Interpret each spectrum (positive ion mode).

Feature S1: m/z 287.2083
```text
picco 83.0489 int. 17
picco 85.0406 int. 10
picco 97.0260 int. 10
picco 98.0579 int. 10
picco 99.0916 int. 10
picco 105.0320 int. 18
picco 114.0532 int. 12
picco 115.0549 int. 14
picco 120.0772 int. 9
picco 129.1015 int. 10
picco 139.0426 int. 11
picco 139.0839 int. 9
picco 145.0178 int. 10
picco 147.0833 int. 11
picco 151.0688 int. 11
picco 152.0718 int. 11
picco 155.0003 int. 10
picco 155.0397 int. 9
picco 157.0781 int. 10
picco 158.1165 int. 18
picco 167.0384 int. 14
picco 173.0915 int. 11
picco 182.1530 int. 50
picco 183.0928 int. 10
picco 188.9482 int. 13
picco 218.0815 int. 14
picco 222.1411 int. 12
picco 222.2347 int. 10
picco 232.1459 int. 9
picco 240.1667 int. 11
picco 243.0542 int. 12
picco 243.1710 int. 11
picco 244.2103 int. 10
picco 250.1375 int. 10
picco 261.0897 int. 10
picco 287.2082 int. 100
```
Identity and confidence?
Fragments with one fitting formula: 173.0915 C7H13N2O3+, 99.0916 C5H11N2+, 83.0489 C5H7O+. No confident formula. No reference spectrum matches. RT 2.6 min.

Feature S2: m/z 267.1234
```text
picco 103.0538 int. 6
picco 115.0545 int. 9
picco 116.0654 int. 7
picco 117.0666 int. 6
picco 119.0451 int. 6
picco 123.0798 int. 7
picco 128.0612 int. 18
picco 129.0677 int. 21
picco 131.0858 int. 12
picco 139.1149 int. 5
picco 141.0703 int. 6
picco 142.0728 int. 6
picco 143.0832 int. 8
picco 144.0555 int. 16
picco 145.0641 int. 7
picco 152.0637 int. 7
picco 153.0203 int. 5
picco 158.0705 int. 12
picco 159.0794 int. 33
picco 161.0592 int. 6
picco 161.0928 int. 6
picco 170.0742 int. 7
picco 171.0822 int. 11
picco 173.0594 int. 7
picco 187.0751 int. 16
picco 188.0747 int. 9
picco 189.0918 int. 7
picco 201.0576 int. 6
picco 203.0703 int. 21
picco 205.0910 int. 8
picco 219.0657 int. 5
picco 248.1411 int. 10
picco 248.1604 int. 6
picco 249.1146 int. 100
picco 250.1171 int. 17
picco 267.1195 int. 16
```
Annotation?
The ion is C14H19O5+. This scan alone may not settle the call. RT 2.8 min.

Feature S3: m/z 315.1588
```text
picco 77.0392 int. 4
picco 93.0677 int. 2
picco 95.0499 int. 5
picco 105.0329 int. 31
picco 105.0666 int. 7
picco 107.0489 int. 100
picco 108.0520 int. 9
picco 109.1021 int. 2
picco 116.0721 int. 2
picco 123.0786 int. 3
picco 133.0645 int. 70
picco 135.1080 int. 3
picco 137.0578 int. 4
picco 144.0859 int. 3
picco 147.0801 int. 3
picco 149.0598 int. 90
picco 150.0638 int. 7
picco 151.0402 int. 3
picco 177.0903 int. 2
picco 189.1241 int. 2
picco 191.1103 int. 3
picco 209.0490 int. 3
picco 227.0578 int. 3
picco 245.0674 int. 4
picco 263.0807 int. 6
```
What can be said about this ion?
[M+H]+ of C19H22O4; probably Platyphyllonol, O=C(CCc1ccc(O)cc1)CC(O)CCc1ccc(O)cc1 or a near isomer. Class: Diarylheptanoids. (p = 0.82). RT 3.0 min.
Peak formulas, by exact mass: m/z 95.0499 C6H7O+ | m/z 105.0329 C7H5O+ | m/z 107.0489 C7H7O+ | m/z 133.0645 C9H9O+ | m/z 149.0598 C9H9O2+
Candidates for C19H22O4 [M+H]+, with the chance of each: Platyphyllonol, O=C(CCc1ccc(O)cc1)CC(O)CCc1ccc(O)cc1, p=0.36 | other, p=0.64

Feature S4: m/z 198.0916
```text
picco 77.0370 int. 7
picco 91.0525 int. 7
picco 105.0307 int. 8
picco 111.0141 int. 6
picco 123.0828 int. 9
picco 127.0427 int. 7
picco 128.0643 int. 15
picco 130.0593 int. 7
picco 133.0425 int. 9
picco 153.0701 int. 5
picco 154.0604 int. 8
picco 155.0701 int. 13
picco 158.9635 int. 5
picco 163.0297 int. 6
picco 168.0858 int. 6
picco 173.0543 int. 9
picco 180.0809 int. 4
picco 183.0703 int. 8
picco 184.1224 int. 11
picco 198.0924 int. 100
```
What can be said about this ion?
Best ion formula, uncertain: C13H12NO+. The call may need more than this one scan. RT 4.0 min.

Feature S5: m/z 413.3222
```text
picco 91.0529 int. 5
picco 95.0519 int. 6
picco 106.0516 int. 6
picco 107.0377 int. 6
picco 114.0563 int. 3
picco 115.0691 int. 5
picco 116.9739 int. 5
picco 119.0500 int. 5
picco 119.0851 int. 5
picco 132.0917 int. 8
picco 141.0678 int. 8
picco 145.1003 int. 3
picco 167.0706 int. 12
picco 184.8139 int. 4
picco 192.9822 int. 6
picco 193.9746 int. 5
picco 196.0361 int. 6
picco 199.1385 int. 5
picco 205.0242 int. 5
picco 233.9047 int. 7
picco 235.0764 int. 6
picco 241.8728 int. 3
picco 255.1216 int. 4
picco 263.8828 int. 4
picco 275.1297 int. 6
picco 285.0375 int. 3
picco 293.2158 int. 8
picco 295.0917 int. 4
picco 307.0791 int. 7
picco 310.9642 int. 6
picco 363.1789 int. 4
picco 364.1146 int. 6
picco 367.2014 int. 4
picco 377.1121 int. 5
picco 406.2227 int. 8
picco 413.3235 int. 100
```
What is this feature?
Fragments with one fitting formula: 167.0706 C9H11O3+, 119.0851 C9H11+. No confident formula. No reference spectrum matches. RT 6.9 min.

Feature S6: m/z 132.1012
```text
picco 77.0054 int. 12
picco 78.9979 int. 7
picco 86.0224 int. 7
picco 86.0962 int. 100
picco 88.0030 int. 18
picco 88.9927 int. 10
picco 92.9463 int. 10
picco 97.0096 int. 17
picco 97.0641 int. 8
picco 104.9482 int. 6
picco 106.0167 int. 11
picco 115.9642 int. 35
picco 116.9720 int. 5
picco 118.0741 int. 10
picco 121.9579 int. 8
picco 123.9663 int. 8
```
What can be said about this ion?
Neutral losses: CH2O2 to 86.0962. Fragments with one fitting formula: 86.0962 C5H12N+. Commonly read as 86.0962 (leucine or isoleucine immonium), though other structures fit. No confident formula. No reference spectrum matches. RT 9.0 min.

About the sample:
Organism or sample type: Homo sapiens
MS platform: maXis
Run details: treatment: antibiotic use within <1 month; clinical group: vaginal birth; extract: 90% EtOH; material: stool
Data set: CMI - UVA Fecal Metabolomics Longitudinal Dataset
